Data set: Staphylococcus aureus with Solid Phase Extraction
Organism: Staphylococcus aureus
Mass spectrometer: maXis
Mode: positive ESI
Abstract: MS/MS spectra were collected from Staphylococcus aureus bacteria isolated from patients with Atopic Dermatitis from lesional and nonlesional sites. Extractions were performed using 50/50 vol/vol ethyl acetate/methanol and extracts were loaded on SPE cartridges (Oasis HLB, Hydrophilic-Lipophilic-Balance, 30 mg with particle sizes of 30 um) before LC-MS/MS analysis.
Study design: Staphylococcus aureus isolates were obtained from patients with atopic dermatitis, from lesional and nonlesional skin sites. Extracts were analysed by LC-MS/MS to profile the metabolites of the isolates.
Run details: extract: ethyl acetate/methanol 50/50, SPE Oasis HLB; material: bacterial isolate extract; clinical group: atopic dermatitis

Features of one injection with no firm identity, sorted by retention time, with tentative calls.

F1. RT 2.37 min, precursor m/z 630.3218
- w (up to 15%): 627.3625	628.3873	369.1957 [C13H29N4O8+]	391.1956	147.0755 [C5H11N2O3+]	217.1157	245.1385	240.1315	484.2553 [C25H34N5O5+]	387.1998	231.0950	337.1617
- s (over 50%): 630.3221 [precursor]	244.1277
Assignment: C30H44N7O8+; most likely C30H43N7O8 as [M+H]+. No structure assigned. Likely class: Polypeptides. This scan alone may not settle the call.
Chance of each structure for C30H43N7O8 [M+H]+: NCCCCC(NC(=O)C1CCC(=O)N1)C(=O)NC(Cc1ccccc1)C(=O)N1CCCC1C(=O)NC(CCC(N)=O)C(=O)O (in silico): 20%; something else: 80%

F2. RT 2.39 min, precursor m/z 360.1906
- w (up to 15%): 246.1283	116.0690 [C5H10NO2+]	264.1360	117.0733	218.1389	101.0689
- m (15 to 50%): 263.1367 [C14H19N2O3+ (C5H7NO lost)]
- s (over 50%): 360.1915 [precursor]	245.1275 [C14H17N2O2+]	217.1299
Assignment: Likely Pro-Phe-Pro, O=C(NC(Cc1ccccc1)C(=O)N1CCCC1C(=O)O)C1CCCN1 or a close isomer (C19H25N3O4, [M+H]+). Likely class: Polypeptides.
Chance of each structure for C19H25N3O4 [M+H]+: Pro-Phe-Pro, O=C(NC(Cc1ccccc1)C(=O)N1CCCC1C(=O)O)C1CCCN1: 70%; Phe-Pro-Pro, NC(Cc1ccccc1)C(=O)N1CCCC1C(=O)N1CCCC1C(=O)O: 8%; something else: 22%

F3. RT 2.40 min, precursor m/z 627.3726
- m (15 to 50%): 411.2565	217.1098	391.1929	169.1311	195.1232	528.3002 [C24H42N5O8+ (C5H9NO lost)]	301.1521	430.1159	211.1403 [C6H19N4O4+]	241.1314	367.2418	274.1516	222.1319
- s (over 50%): 244.1325 [C15H18NO2+]
Assignment: C29H51N6O9+; most likely C29H50N6O9 as [M+H]+. No structure assigned. This scan alone may not settle the call.
Chance of each structure for C29H50N6O9 [M+H]+: CCC(C)C(NC(=O)C1CCCN1C(=O)C(N)C(C)C)C(=O)NC(C(=O)N1CCCC1C(=O)NC(C(=O)O)C(C)O)C(C)O: 14%; something else: 86%

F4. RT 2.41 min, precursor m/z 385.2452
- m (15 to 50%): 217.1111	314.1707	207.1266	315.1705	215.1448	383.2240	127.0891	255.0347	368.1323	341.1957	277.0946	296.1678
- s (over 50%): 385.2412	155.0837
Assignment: Composition C18H33N4O5+; not identified further. This scan alone may not settle the call.

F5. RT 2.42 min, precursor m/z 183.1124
- w (up to 15%): 172.0668	127.1222 [C7H15N2+ (C2O2 lost)]	172.0495	155.9614	156.1320	158.9709	130.9608	155.0746	169.0362
- m (15 to 50%): 159.9707	141.9586
- s (over 50%): 183.1135 [precursor]	155.1175 [C8H15N2O+ (CO lost)]
Assignment: C9H15N2O2+; most likely C9H14N2O2 as [M+H]+. No structure assigned.

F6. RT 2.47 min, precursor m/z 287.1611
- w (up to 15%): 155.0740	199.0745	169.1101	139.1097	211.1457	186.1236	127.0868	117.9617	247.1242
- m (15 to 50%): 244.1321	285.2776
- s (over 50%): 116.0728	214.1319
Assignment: Best ion formula, uncertain: C13H23N2O5+. This scan alone may not settle the call. Much of the strong signal is not assigned to this ion.

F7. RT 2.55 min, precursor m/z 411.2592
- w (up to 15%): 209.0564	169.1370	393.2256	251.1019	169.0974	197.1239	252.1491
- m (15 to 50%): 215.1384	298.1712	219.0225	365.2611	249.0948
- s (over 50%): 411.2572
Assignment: Best ion formula, uncertain: C20H35N4O5+. This scan alone may not settle the call.

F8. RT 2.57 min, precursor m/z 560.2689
- w (up to 15%): 169.1003 [C13H13+]	246.1162	316.1611	475.1173	142.1099	279.0724	121.0849 [C5H13O3+]	531.0016	252.1552 [C9H22N3O5+]	169.0837	437.1648	242.1280 [C14H16N3O+]
- s (over 50%): 560.2735 [precursor]	245.1124 [C10H17N2O5+]
Assignment: Likely CC(N)C(=O)N1CCCC1C(=O)NC(Cc1ccccc1)C(=O)N1CCCC1C(=O)NC(CCC(=O)O)C(=O)O or a close isomer (C27H37N5O8, [M+H]+). This scan alone may not settle the call.
Chance of each structure for C27H37N5O8 [M+H]+: CC(N)C(=O)N1CCCC1C(=O)NC(Cc1ccccc1)C(=O)N1CCCC1C(=O)NC(CCC(=O)O)C(=O)O: 72%; something else: 28%

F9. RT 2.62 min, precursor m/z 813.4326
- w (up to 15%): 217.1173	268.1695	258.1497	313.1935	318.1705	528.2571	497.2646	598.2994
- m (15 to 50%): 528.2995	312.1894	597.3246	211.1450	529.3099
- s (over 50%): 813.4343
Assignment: C36H61N8O13+; most likely C36H60N8O13 as [M+H]+. No structure assigned. This scan alone may not settle the call.

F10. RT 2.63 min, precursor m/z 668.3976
- w (up to 15%): 248.1201 [C16H14N3+]	458.2532	155.1541 [C9H19N2+]	251.1415 [C18H19O+]	308.1928	454.1474	207.1043	253.0022 [C4H5N4O9+]	316.1246
- m (15 to 50%): 183.1517	211.1435 [C11H19N2O2+]	556.3118	555.3000 [C26H43N4O9+]
- s (over 50%): 668.3933 [precursor]
Assignment: Best ion formula, uncertain: C31H54N7O9+. This scan alone may not settle the call.
Chance of each structure for C31H53N7O9 [M+H]+: CCC(C)C(N)C(=O)N1CCCC1C(=O)N1CCCC1C(=O)NC(CC(C)C)C(=O)NC(C(=O)NC(CCC(N)=O)C(=O)O)C(C)O: 24%; something else: 76%

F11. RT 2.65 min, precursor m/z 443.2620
- m (15 to 50%): 251.1325	262.2014 [C13H28NO4+]	236.1508	201.1311 [C6H18N4NaO2+]	164.0040	209.0168	233.1005	200.1061	441.1799	200.1332	233.0126	402.6954
- s (over 50%): 233.1252	116.0682
Assignment: Composition C22H36N4NaO4+; not identified further. This scan alone may not settle the call.

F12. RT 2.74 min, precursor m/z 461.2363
- w (up to 15%): 363.1502 [C17H23N4O3S+ (C3H14O3 lost)]
- m (15 to 50%): 296.1586 [C14H22N3O4+]	235.1158	249.0999	266.1224 [C14H20NO2S+]	276.1025 [C10H18N3O4S+]	249.1225 [C13H17N2O3+]	278.1472 [C14H20N3O3+]	279.1516	118.0848 [C5H12NO2+]	263.1376 [C14H19N2O3+]	229.1519 [C11H21N2O3+]	459.1675
- s (over 50%): 150.0568 [C5H12NO2S+]
Assignment: Best ion formula, uncertain: C20H37N4O6S+. This scan alone may not settle the call.
Chance of each structure for C20H36N4O6S [M+H]+: CCC(C)C(NC(=O)C1CCCN1C(=O)C(CCSC)NC(=O)C(N)C(C)O)C(=O)O (in silico): 7%; CSCCC(NC(=O)C(N)C(C)O)C(=O)N1CCCC1C(=O)NC(CC(C)C)C(=O)O (in silico): 3%; something else: 90%

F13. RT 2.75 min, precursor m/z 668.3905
- m (15 to 50%): 211.1210 [C14H15N2+]	248.1154	555.3113	166.0501 [C8H8NO3+]	158.9557	420.1418 [C13H22N7O9+]	458.2684	183.1428	544.2094	651.2953	279.1113 [C17H15N2O2+]	308.1902 [C11H26N5O5+]	413.2741
- s (over 50%): 668.3916 [precursor]
Assignment: Best ion formula, uncertain: C31H54N7O9+. This scan alone may not settle the call.
Chance of each structure for C31H53N7O9 [M+H]+: CCC(C)C(N)C(=O)N1CCCC1C(=O)N1CCCC1C(=O)NC(CC(C)C)C(=O)NC(C(=O)NC(CCC(N)=O)C(=O)O)C(C)O: 20%; something else: 80%

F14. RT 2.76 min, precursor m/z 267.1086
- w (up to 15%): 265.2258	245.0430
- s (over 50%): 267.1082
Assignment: Composition C14H16N2NaO2+; not identified further. Another ion of the same compound would help confirm this.

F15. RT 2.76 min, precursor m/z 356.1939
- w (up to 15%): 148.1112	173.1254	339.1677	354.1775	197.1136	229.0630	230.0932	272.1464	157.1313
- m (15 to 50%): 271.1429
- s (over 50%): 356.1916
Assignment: Losses from the precursor: NH3 to 339.1677.

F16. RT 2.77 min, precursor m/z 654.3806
- m (15 to 50%): 183.1475 [C10H19N2O+]	330.2025	428.2571	200.1355	413.2580	441.1708 [C17H25N6O8+]	268.1658	477.2481	615.2368	106.0481	558.2861	628.2841
- s (over 50%): 427.2514	654.3824 [precursor]
Assignment: Best ion formula, uncertain: C30H52N7O9+.
Chance of each structure for C30H51N7O9 [M+H]+: CCC(C)C(NC(=O)C(N)CC(N)=O)C(=O)N1CCCC1C(=O)N1CCCC1C(=O)NC(CC(C)C)C(=O)NC(C(=O)O)C(C)O: 19%; CC(C)CC(NC(=O)C1CCCN1C(=O)C1CCCN1C(=O)C(CC(C)C)NC(=O)C(N)CC(N)=O)C(=O)NC(C(=O)O)C(C)O: 9%; CC(C)CC(N)C(=O)NC(CC(N)=O)C(=O)N1CCCC1C(=O)N1CCCC1C(=O)NC(CC(C)C)C(=O)NC(C(=O)O)C(C)O (in silico): 3%; something else: 69%

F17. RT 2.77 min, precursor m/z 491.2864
- w (up to 15%): 229.1264 [C9H17N4O3+]	150.0615	431.2184 [C23H31N2O6+ (C2H8N2 lost)]	230.1549 [C15H20NO+]	136.0799	313.1310	337.2114	267.1249 [C15H15N4O+]	377.1956	375.1459	467.0905
- m (15 to 50%): 245.1242 [C9H17N4O4+]	235.1421 [C13H19N2O2+]
- s (over 50%): 229.1583 [C16H21O+]
Assignment: C25H39N4O6+; most likely C25H38N4O6 as [M+H]+. No structure assigned. This scan alone may not settle the call.
Chance of each structure for C25H38N4O6 [M+H]+: tyrosyl-l-valyl-l-prolyl-l-leucine, CC(C)CC(NC(=O)C1CCCN1C(=O)C(NC(=O)C(N)Cc1ccc(O)cc1)C(C)C)C(=O)O: 25%; CCC(C)C(NC(=O)C1CCCN1C(=O)C(NC(=O)C(N)Cc1ccc(O)cc1)C(C)C)C(=O)O (in silico): 6%; something else: 69%

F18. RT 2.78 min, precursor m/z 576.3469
- w (up to 15%): 110.0711 [C5H8N3+]	178.1290 [C5H16N5O2+]	326.2053	300.1998	150.0403	244.1134	116.0719 [C5H10NO2+]	213.1549	230.1646 [C14H20N3+]
- m (15 to 50%): 251.1483	223.1526	211.1436 [C11H19N2O2+]	183.1483 [C10H19N2O+]
- s (over 50%): 576.3488 [precursor]
Assignment: Best ion formula, uncertain: C28H46N7O6+.
Chance of each structure for C28H45N7O6 [M+H]+: CC(C)CC(N)C(=O)NC(Cc1cnc[nH]1)C(=O)N1CCCC1C(=O)NC(CC(C)C)C(=O)N1CCCC1C(=O)O (in silico): 11%; CC(C)CC(NC(=O)C1CCCN1C(=O)C(CC(C)C)NC(=O)C(N)Cc1cnc[nH]1)C(=O)N1CCCC1C(=O)O: 10%; something else: 79%

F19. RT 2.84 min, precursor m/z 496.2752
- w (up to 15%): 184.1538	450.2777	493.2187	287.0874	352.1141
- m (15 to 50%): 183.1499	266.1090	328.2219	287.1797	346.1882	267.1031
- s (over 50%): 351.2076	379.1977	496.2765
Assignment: No annotation.

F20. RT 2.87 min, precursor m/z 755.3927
- w (up to 15%): 527.2451	325.1918	422.2327	753.3474	472.2516	499.2615	753.4550	406.2137
- m (15 to 50%): 440.2465	184.1064 [C8H14N3O2+]	441.2539
- s (over 50%): 755.3854 [precursor]	229.1534	212.1000
Assignment: C33H55N8O12+; most likely C33H54N8O12 as [M+H]+. No structure assigned. This scan alone may not settle the call.

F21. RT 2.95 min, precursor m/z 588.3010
- w (up to 15%): 200.1060 [C13H14NO+]	183.1110 [C9H15N2O2+]	217.1366	474.2638 [C24H36N5O5+]	204.0883 [C9H10N5O+]	229.1160	367.2376	230.0897	265.1205 [C18H17O2+]
- m (15 to 50%): 227.1003	199.1053	345.1834
- s (over 50%): 588.3049 [precursor]	344.1844 [C20H26NO4+]
Assignment: C29H42N5O8+; most likely C29H41N5O8 as [M+H]+. No structure assigned. This scan alone may not settle the call.

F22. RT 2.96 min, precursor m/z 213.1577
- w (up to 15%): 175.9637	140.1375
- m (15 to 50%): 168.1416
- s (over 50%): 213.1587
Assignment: [M+H]+ of C11H20N2O2: Brivaracetam, CCCC1CC(=O)N(C(CC)C(N)=O)C1.

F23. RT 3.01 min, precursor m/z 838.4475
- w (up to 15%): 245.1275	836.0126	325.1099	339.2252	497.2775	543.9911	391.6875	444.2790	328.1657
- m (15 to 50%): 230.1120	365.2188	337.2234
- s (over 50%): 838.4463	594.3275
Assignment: C41H60N9O10+; most likely C41H59N9O10 as [M+H]+. No structure assigned. This scan alone may not settle the call.
Chance of each structure for C41H59N9O10 [M+H]+: CCC(C)C(NC(=O)C1CCCN1C(=O)CNC(=O)C1CCCN1C(=O)C(Cc1ccccc1)NC(=O)C1CCCN1)C(=O)N1CCCC1C(=O)NC(CC(N)=O)C(=O)O: 31%; something else: 69%

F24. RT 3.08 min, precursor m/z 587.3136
- m (15 to 50%): 183.1517	199.0693	201.1258 [C14H17O+]	115.0836	284.1311	223.1523	155.0704 [C8H11O3+]	127.0867 [C6H11N2O+]	370.2160 [C26H28NO+]	118.0783	400.2075	428.2452
- s (over 50%): 286.1758	211.1453
Assignment: C29H43N6O7+; most likely C29H42N6O7 as [M+H]+. No structure assigned. This scan alone may not settle the call.
Chance of each structure for C29H42N6O7 [M+H]+: CC(C)CC(NC(=O)C1CCCN1C(=O)C(Cc1ccccc1)NC(=O)C1CCCN1C(=O)CN)C(=O)NCC(=O)O (in silico): 9%; CCC(C)C(NC(=O)C1CCCN1C(=O)C(Cc1ccccc1)NC(=O)C1CCCN1C(=O)CN)C(=O)NCC(=O)O (in silico): 4%; something else: 87%

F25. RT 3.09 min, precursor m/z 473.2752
- w (up to 15%): 245.1267 [C14H17N2O2+]	217.1299 [C8H17N4O3+]	279.1680	229.1519 [C11H21N2O3+]	342.1851 [C24H24NO+]	376.2205 [C20H30N3O4+ (C5H7NO lost)]	263.1314 [C9H19N4O5+]	120.0742	126.0470	242.0982 [C18H12N+]	98.0628	249.0766	280.1652 [C14H22N3O3+]
- s (over 50%): 473.2744 [precursor]
Assignment: C25H37N4O5+; most likely C25H36N4O5 as [M+H]+. No structure assigned. Likely class: Polypeptides. This scan alone may not settle the call.
Chance of each structure for C25H36N4O5 [M+H]+: CCC(C)C(NC(=O)C1CCCN1C(=O)C(Cc1ccccc1)NC(=O)C1CCCN1)C(=O)O (in silico): 17%; CC(C)CC(NC(=O)C1CCCN1C(=O)C(Cc1ccccc1)NC(=O)C1CCCN1)C(=O)O (in silico): 3%; something else: 80%

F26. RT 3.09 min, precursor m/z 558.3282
- w (up to 15%): 171.1563	299.9263	505.8257	394.1812	365.2556	350.0296	245.1198	495.3258	326.1473
- m (15 to 50%): 558.3225 [precursor]	263.1357	261.1551 [C10H21N4O4+]	362.1984
- s (over 50%): 360.1899
Assignment: Tentatively CC(C)C(N)C(=O)NC(C(=O)N1CCCC1C(=O)N1CCCC1C(=O)NC(Cc1ccccc1)C(=O)O)C(C)C or a related isomer (C29H43N5O6, [M+H]+). Likely class: Polypeptides. This scan alone may not settle the call.
Chance of each structure for C29H43N5O6 [M+H]+: CC(C)C(N)C(=O)NC(C(=O)N1CCCC1C(=O)N1CCCC1C(=O)NC(Cc1ccccc1)C(=O)O)C(C)C: 62%; something else: 38%

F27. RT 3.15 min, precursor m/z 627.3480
- w (up to 15%): 338.1725	625.3467	246.1234 [C13H16N3O2+]	361.2151
- m (15 to 50%): 229.1567 [C16H21O+]	120.0788 [C8H10N+]	169.1308	365.2124	344.1884	229.1101	183.1608 [C9H19N4+]	373.1407 [C19H21N2O6+]	190.0535
- s (over 50%): 627.3497
Assignment: C32H47N6O7+; most likely C32H46N6O7 as [M+H]+. No structure assigned. This scan alone may not settle the call.
Chance of each structure for C32H46N6O7 [M+H]+: Isoleucine, L-prolyl-phenylalanyl-prolylglycyl-prolyl-, CCC(C)C(NC(=O)C1CCCN1C(=O)CNC(=O)C1CCCN1C(=O)C(Cc1ccccc1)NC(=O)C1CCCN1)C(=O)O: 27%; something else: 73%

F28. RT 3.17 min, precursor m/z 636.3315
- w (up to 15%): 211.1182	155.0805 [C7H11N2O2+]	420.2072 [C21H30N3O6+]	409.2386
- m (15 to 50%): 262.1265	279.1339	261.1191 [C9H17N4O5+]	233.1632 [C14H21N2O+]	234.1342	358.2088	229.1487	280.1407
- s (over 50%): 233.1274 [C13H17N2O2+]	376.1842
Assignment: C34H46N5O7+; most likely C34H45N5O7 as [M+H]+. No structure assigned. This scan alone may not settle the call.

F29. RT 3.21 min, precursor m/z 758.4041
- m (15 to 50%): 229.1514	129.0743	531.2592	226.1235	217.1297 [C8H17N4O3+]	463.1964	342.1836	530.2176	128.0899
- s (over 50%): 227.1036	758.4032 [precursor]	344.1817	245.1272 [C14H17N2O2+]	588.3051
Assignment: C37H56N7O10+; most likely C37H55N7O10 as [M+H]+. No structure assigned. This scan alone may not settle the call.
Chance of each structure for C37H55N7O10 [M+H]+: CC(NC(=O)C(N)C(C)C)C(=O)N1CCCC1C(=O)NC(Cc1ccccc1)C(=O)N1CCCC1C(=O)NC(CCC(=O)O)C(=O)NC(C(=O)O)C(C)C (in silico): 16%; something else: 84%
